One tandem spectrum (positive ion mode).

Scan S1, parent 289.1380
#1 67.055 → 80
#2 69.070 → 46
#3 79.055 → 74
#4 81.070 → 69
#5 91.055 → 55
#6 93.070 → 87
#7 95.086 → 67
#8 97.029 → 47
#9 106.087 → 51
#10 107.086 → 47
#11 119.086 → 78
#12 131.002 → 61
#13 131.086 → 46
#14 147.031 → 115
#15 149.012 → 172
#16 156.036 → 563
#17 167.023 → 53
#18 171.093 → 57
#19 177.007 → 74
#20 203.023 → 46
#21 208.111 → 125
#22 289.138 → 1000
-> Low-mass fragments fit 131.086 C10H11+, 119.086 C9H11+, 107.086 C8H11+, 106.087 C4H12NO2+, 97.029 C5H5O2+, 95.086 C7H11+, 93.070 C7H9+, 91.055 C7H7+, 81.070 C6H9+, 79.055 C6H7+, 69.070 C5H9+, 67.055 C5H7+. RT 21.7 min.

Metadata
Organism or sample type: Pavona decussata
Instrument: ThermoTM Q-ExactiveTM mass spectrometer
Preparation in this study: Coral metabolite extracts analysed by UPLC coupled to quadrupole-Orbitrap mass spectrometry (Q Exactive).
Run details: material: coral
Dataset: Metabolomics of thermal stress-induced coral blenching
